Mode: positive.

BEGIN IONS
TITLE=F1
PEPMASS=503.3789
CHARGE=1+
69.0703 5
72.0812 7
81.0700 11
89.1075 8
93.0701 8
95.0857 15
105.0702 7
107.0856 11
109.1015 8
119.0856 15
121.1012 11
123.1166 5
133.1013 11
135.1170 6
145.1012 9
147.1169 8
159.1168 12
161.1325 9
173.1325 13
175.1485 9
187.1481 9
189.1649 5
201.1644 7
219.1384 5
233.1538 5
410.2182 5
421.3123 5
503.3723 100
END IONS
Tentative formulas, best first: C25H51N4O6+ (100% of fragment height). By mass alone: 173.1325 C13H17+, 161.1325 C12H17+, 159.1168 C12H15+, 147.1169 C11H15+, 145.1012 C11H13+, 135.1170 C10H15+, 123.1166 C9H15+, 119.0856 C9H11+, 109.1015 C8H13+, 107.0856 C8H11+, 105.0702 C8H9+, 95.0857 C7H11+, 93.0701 C7H9+, 89.1075 C4H13N2+, 81.0700 C6H9+, 72.0812 C4H10N+, 69.0703 C5H9+. Eluted at 4.8 min.

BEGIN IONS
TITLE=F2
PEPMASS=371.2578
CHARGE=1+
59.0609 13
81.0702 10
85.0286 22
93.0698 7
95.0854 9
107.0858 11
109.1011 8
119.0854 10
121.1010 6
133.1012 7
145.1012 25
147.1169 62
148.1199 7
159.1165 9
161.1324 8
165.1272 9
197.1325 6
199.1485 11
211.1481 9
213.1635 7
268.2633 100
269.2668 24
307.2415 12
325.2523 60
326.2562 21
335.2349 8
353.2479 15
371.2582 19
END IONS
Ion formula C24H35O3+; adduct and structure open. Class: Steroids and steroid derivatives. Estimated probability 1.00. Eluted at 4.8 min.
Structure candidates for C24H36O4 [M+H-H2O]+, most likely first: 3,12-Diketocholanic acid, CC(CCC(=O)O)C1CCC2C3CCC4CC(=O)CCC4(C)C3CC(=O)C12C, p=42%; not listed, p=58%
Annotated peaks: 81.0702: C6H9+; 85.0286: C4H5O2+; 93.0698: C7H9+; 95.0854: C7H11+; 107.0858: C8H11+; 109.1011: C8H13+; 119.0854: C9H11+; 145.1012: C11H13+; 147.1169: C11H15+; 159.1165: C12H15+; 161.1324: C12H17+; 165.1272: C11H17O+; 197.1325: C15H17+ (loss of C9H18O3); 199.1485: C15H19+ (loss of C9H16O3); 211.1481: C16H19+ (loss of C8H16O3); 213.1635: C16H21+ (loss of C8H14O3); 307.2415: C23H31+ (loss of CH2O2 + H2O); 325.2523: C23H33O+ (loss of CH2O2); 335.2349: C24H31O+ (loss of 2 H2O); 353.2479: C24H33O2+ (loss of H2O); 371.2582: precursor

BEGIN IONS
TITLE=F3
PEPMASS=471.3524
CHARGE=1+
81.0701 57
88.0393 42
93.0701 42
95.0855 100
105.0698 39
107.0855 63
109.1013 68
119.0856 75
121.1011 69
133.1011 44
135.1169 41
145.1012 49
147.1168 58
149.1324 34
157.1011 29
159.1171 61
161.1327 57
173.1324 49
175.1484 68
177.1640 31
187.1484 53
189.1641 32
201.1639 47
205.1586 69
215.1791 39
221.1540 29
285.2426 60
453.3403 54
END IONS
Tentative formulas, best first: C24H47N4O5+ (100% of fragment height). Precursor loses H2O to 453.3403. By mass alone: 173.1324 C13H17+, 161.1327 C12H17+, 159.1171 C12H15+, 157.1011 C12H13+, 149.1324 C11H17+, 147.1168 C11H15+, 145.1012 C11H13+, 135.1169 C10H15+, 119.0856 C9H11+, 109.1013 C8H13+, 107.0855 C8H11+, 105.0698 C8H9+, 95.0855 C7H11+, 93.0701 C7H9+, 88.0393 C3H6NO2+, 81.0701 C6H9+. Eluted at 4.8 min.

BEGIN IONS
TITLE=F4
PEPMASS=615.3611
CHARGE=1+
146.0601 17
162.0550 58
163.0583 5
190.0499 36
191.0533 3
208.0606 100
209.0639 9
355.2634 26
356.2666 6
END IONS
Ion formula probably C34H51N2O8+. Class: Steroids and steroid derivatives. Estimated probability 0.65. Eluted at 4.8 min.
Annotated peaks: 146.0601: C9H8NO+; 162.0550: C9H8NO2+; 190.0499: C10H8NO3+; 208.0606: C10H10NO4+; 355.2634: C24H35O2+

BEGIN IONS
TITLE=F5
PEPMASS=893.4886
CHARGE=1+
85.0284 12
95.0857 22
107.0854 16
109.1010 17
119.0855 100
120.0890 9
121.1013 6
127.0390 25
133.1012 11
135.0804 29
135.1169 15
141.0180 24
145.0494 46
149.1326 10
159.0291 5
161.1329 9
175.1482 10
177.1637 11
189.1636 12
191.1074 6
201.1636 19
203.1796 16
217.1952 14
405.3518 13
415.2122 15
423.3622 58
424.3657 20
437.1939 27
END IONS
Ion formula probably C47H73O16+. Estimated probability 0.72. Eluted at 4.8 min.
Annotated peaks: 85.0284: C4H5O2+; 95.0857: C7H11+; 107.0854: C8H11+; 109.1010: C8H13+; 119.0855: C9H11+; 127.0390: C6H7O3+; 135.0804: C9H11O+; 135.1169: C10H15+; 141.0180: C6H5O4+; 145.0494: C6H9O4+; 149.1326: C11H17+; 159.0291: C6H7O5+; 161.1329: C12H17+; 175.1482: C13H19+; 177.1637: C13H21+; 189.1636: C14H21+; 191.1074: C12H15O2+; 201.1636: C15H21+; 203.1796: C15H23+; 217.1952: C16H25+; 405.3518: C30H45+; 415.2122: C24H31O6+; 423.3622: C30H47O+; 437.1939: C26H29O6+

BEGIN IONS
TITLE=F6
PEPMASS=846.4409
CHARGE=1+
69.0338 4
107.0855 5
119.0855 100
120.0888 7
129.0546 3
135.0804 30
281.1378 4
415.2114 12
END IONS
Ion formula probably C48H64NO12+. Another ion of the same compound would help confirm this. Estimated probability 0.67. Eluted at 4.8 min.
Annotated peaks: 107.0855: C8H11+; 119.0855: C9H11+; 135.0804: C9H11O+; 281.1378: C15H21O5+; 415.2114: C24H31O6+

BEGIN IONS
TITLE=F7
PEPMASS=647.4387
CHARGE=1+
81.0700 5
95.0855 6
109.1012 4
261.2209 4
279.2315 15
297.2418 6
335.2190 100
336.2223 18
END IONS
By mass alone: 95.0855 C7H11+, 81.0700 C6H9+. Eluted at 4.9 min.

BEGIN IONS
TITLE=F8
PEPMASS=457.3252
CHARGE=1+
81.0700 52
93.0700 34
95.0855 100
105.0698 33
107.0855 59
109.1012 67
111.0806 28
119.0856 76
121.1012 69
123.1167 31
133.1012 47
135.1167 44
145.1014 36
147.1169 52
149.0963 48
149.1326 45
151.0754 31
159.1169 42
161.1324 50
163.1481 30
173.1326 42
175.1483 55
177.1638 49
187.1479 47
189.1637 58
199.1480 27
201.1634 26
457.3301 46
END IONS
Tentative formulas, best first: C30H43F2O+ (100% of fragment height); C24H45N2O6+ (100% of fragment height). Under C30H43F2O+: assigned ions: 201.1634 C15H21+, 161.1324 C12H17+, 149.0963 C10H13O+, 135.1167 C10H15+, 123.1167 C9H15+, 111.0806 C7H11O+, 109.1012 C8H13+, 105.0698 C8H9+, 95.0855 C7H11+, 81.0700 C6H9+. Eluted at 4.9 min.

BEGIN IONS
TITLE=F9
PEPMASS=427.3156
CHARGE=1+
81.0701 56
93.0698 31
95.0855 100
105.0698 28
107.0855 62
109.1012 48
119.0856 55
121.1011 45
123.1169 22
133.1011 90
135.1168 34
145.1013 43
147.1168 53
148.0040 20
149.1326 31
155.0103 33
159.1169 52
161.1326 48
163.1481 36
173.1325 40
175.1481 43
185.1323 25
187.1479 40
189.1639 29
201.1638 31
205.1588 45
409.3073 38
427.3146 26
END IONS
Tentative formulas, best first: C23H43N2O5+ (96% of fragment height); C26H44NaO3+ (100% of fragment height). If right, neutral C23H42N2O5, [M+H]+. Under C23H43N2O5+: fragment formulas: 409.3073 C23H41N2O4+, 205.1588 C14H21O+, 201.1638 C15H21+, 189.1639 C14H21+, 187.1479 C14H19+, 185.1323 C14H17+, 175.1481 C13H19+, 173.1325 C13H17+, 163.1481 C12H19+, 161.1326 C12H17+, 159.1169 C12H15+, 149.1326 C11H17+, 147.1168 C11H15+, 145.1013 C11H13+, 135.1168 C10H15+, 123.1169 C9H15+, 119.0856 C9H11+, 109.1012 C8H13+, 107.0855 C8H11+, 105.0698 C8H9+, 95.0855 C7H11+, 93.0698 C7H9+, 81.0701 C6H9+. Precursor loses H2O to 409.3073. Eluted at 4.9 min.

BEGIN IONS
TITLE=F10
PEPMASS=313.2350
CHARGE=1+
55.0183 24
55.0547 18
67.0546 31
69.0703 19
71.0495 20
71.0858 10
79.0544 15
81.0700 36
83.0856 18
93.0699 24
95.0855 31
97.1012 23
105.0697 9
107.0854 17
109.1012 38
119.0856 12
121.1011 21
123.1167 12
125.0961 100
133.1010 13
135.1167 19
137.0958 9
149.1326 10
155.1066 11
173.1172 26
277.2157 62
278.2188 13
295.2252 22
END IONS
A weak lead: FA 18:2;O2, C18H32O4, [M+H]+. Estimated probability 0.86. Eluted at 4.9 min.
Annotated peaks: 55.0183: C3H3O+; 55.0547: C4H7+; 67.0546: C5H7+; 69.0703: C5H9+; 71.0495: C4H7O+; 71.0858: C5H11+; 79.0544: C6H7+; 81.0700: C6H9+; 83.0856: C6H11+; 93.0699: C7H9+; 95.0855: C7H11+; 97.1012: C7H13+; 105.0697: C8H9+; 107.0854: C8H11+; 109.1012: C8H13+; 119.0856: C9H11+ (loss of C9H22O4); 123.1167: C9H15+ (loss of C9H18O4); 125.0961: C8H13O+ (loss of C10H20O3); 135.1167: C10H15+ (loss of C8H18O4); 137.0958: C9H13O+ (loss of C9H20O3); 149.1326: C11H17+ (loss of C7H16O4); 155.1066: C9H15O2+ (loss of C9H18O2); 173.1172: C9H17O3+ (loss of C9H16O); 277.2157: C18H29O2+ (loss of 2 H2O); 295.2252: C18H31O3+ (loss of H2O)

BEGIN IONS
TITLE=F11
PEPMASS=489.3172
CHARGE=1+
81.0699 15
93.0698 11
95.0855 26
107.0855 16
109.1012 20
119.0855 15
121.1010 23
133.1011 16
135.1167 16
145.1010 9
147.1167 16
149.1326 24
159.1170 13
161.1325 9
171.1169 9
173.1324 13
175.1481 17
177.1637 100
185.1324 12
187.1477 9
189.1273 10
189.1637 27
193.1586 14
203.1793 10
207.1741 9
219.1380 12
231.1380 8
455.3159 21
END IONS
Ion formula probably C29H45O6+. Estimated probability 0.50. Eluted at 4.9 min.
Annotated peaks: 81.0699: C6H9+; 93.0698: C7H9+; 95.0855: C7H11+; 107.0855: C8H11+; 109.1012: C8H13+; 119.0855: C9H11+; 135.1167: C10H15+; 145.1010: C11H13+; 147.1167: C11H15+; 149.1326: C11H17+; 159.1170: C12H15+; 161.1325: C12H17+; 171.1169: C13H15+; 173.1324: C13H17+; 175.1481: C13H19+; 177.1637: C13H21+; 185.1324: C14H17+; 187.1477: C14H19+; 189.1273: C13H17O+; 189.1637: C14H21+; 193.1586: C13H21O+; 203.1793: C15H23+; 207.1741: C14H23O+; 219.1380: C14H19O2+; 231.1380: C15H19O2+

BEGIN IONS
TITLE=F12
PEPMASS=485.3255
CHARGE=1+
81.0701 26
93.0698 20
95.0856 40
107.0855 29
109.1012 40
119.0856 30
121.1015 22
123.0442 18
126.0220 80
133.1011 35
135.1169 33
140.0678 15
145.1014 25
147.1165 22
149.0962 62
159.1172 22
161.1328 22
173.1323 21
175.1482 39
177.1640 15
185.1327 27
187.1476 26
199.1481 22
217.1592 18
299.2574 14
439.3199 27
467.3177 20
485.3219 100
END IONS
Precursor loses H2O to 467.3177, CH2O2 to 439.3199. By mass alone: 173.1323 C13H17+, 161.1328 C12H17+, 159.1172 C12H15+, 147.1165 C11H15+, 145.1014 C11H13+, 135.1169 C10H15+, 119.0856 C9H11+, 109.1012 C8H13+, 107.0855 C8H11+, 95.0856 C7H11+, 93.0698 C7H9+, 81.0701 C6H9+. Eluted at 4.9 min.

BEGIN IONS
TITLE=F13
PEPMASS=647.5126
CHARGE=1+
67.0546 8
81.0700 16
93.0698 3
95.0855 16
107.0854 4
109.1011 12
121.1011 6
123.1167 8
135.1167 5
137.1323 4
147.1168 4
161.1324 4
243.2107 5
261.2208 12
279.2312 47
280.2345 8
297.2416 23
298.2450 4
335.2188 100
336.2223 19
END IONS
Tentative formulas, best first: C35H72N2O6P+ (93% of fragment height). By mass alone: 135.1167 C10H15+, 123.1167 C9H15+, 109.1011 C8H13+, 95.0855 C7H11+, 81.0700 C6H9+, 67.0546 C5H7+. Eluted at 4.9 min.

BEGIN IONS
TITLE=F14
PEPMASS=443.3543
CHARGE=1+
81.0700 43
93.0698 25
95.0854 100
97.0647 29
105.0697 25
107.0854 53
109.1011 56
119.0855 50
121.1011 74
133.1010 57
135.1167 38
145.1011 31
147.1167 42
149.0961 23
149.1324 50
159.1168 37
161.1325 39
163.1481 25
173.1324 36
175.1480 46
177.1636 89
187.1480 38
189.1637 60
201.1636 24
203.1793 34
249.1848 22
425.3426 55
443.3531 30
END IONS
C29H47O3+; most likely C29H46O3 as [M+H]+. No structure assigned. Estimated probability 0.87. Eluted at 4.9 min.
Annotated peaks: 81.0700: C6H9+; 93.0698: C7H9+; 95.0854: C7H11+; 97.0647: C6H9O+; 105.0697: C8H9+; 107.0854: C8H11+; 109.1011: C8H13+; 119.0855: C9H11+; 135.1167: C10H15+; 145.1011: C11H13+; 147.1167: C11H15+; 149.0961: C10H13O+; 149.1324: C11H17+; 159.1168: C12H15+; 161.1325: C12H17+; 163.1481: C12H19+; 173.1324: C13H17+; 175.1480: C13H19+; 177.1636: C13H21+; 187.1480: C14H19+; 189.1637: C14H21+; 201.1636: C15H21+; 203.1793: C15H23+; 249.1848: C16H25O2+ (loss of C13H22O); 425.3426: C29H45O2+ (loss of H2O); 443.3531: precursor

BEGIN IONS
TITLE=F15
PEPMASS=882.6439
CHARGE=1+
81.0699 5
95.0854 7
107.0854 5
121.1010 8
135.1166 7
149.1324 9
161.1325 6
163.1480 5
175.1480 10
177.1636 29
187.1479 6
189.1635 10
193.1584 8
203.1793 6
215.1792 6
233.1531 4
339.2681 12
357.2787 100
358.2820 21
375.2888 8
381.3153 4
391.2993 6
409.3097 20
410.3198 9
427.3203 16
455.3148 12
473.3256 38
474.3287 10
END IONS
Ion formula probably C53H88NO9+. Estimated probability 0.54. Eluted at 5.0 min.
Annotated peaks: 81.0699: C6H9+; 95.0854: C7H11+; 107.0854: C8H11+; 135.1166: C10H15+; 149.1324: C11H17+; 161.1325: C12H17+; 163.1480: C12H19+; 175.1480: C13H19+; 177.1636: C13H21+; 187.1479: C14H19+; 189.1635: C14H21+; 193.1584: C13H21O+; 203.1793: C15H23+; 215.1792: C16H23+; 233.1531: C15H21O2+; 339.2681: C24H35O+; 357.2787: C24H37O2+; 375.2888: C24H39O3+; 381.3153: C27H41O+; 391.2993: C28H39O+; 409.3097: C28H41O2+; 427.3203: C28H43O3+; 455.3148: C29H43O4+; 473.3256: C29H45O5+

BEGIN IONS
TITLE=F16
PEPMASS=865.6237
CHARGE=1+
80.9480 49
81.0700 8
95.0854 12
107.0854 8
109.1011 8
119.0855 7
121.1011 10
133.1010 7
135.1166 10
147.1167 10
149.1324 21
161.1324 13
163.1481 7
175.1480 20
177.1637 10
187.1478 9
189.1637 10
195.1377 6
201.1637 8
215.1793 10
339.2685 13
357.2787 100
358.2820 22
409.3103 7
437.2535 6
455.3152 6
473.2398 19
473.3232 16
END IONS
Ion formula probably C50H86N2NaO8+. Another ion of the same compound would help confirm this. Estimated probability 0.71. Eluted at 5.0 min.
Annotated peaks: 81.0700: C6H9+; 95.0854: C7H11+; 107.0854: C8H11+; 109.1011: C8H13+; 119.0855: C9H11+; 135.1166: C10H15+; 147.1167: C11H15+; 149.1324: C11H17+; 161.1324: C12H17+; 163.1481: C12H19+; 175.1480: C13H19+; 177.1637: C13H21+; 187.1478: C14H19+; 189.1637: C14H21+; 195.1377: C12H19O2+; 201.1637: C15H21+; 215.1793: C16H23+; 339.2685: C24H35O+

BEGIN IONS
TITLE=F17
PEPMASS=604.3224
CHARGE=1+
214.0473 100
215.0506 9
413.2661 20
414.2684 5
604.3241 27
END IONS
Ion formula probably C34H47NNaO7+. Estimated probability 0.64. Eluted at 5.0 min.
Structure candidates for C34H47NO7 [M+Na]+, most likely first: CC(CCC(=O)O)C1CCC2C3C(O)CC4CC(OC(=O)CC5C(=O)Nc6ccccc65)CCC4(C)C3CC(O)C12C (in silico), p=23%; not listed, p=77%
Annotated peaks: 214.0473: C10H9NNaO3+; 604.3241: precursor

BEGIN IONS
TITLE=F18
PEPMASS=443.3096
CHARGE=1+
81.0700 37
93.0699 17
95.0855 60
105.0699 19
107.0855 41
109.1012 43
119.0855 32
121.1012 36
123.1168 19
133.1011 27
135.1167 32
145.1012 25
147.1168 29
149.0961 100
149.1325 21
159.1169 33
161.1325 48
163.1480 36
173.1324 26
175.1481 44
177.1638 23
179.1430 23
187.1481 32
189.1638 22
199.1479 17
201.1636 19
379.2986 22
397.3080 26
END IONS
Tentative formulas, best first: C23H43N2O6+ (100% of fragment height). If right, neutral C23H42N2O6, [M+H]+. Under C23H43N2O6+: peaks explained: 397.3080 C22H41N2O4+, 201.1636 C15H21+, 199.1479 C15H19+, 189.1638 C14H21+, 187.1481 C14H19+, 179.1430 C12H19O+, 177.1638 C13H21+, 175.1481 C13H19+, 173.1324 C13H17+, 163.1480 C12H19+, 161.1325 C12H17+, 159.1169 C12H15+, 149.1325 C11H17+, 149.0961 C10H13O+, 147.1168 C11H15+, 145.1012 C11H13+, 135.1167 C10H15+, 123.1168 C9H15+, 119.0855 C9H11+, 109.1012 C8H13+, 107.0855 C8H11+, 105.0699 C8H9+, 95.0855 C7H11+, 93.0699 C7H9+, 81.0700 C6H9+. Eluted at 5.0 min.

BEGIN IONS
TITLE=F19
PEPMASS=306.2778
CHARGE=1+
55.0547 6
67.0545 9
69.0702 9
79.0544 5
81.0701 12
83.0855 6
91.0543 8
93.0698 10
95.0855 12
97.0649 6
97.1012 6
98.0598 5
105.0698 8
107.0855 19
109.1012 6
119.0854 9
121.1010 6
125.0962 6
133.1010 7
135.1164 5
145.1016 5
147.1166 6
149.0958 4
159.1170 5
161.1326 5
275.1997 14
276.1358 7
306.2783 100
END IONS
Ion formula probably C20H36NO+. Estimated probability 0.75. Eluted at 5.0 min.
Annotated peaks: 55.0547: C4H7+; 67.0545: C5H7+; 69.0702: C5H9+; 79.0544: C6H7+; 81.0701: C6H9+; 83.0855: C6H11+; 91.0543: C7H7+; 93.0698: C7H9+; 95.0855: C7H11+; 97.0649: C6H9O+; 97.1012: C7H13+; 98.0598: C5H8NO+; 105.0698: C8H9+; 107.0855: C8H11+ (loss of C12H25NO); 109.1012: C8H13+ (loss of C12H23NO); 119.0854: C9H11+ (loss of C11H25NO); 125.0962: C8H13O+ (loss of C12H23N); 135.1164: C10H15+ (loss of C10H21NO); 145.1016: C11H13+ (loss of C9H23NO); 147.1166: C11H15+ (loss of C9H21NO); 149.0958: C10H13O+ (loss of C10H23N); 159.1170: C12H15+ (loss of C8H21NO); 161.1326: C12H17+ (loss of C8H19NO); 306.2783: precursor

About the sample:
Organism: Mus musculus
Instrument: Q Exactive
Study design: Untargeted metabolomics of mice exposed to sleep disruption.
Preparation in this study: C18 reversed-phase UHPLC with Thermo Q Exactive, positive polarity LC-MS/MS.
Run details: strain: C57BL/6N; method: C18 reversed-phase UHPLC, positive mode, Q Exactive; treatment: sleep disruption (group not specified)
Study: ONR MouseStudy
Keywords: Sleep disruption
Accession: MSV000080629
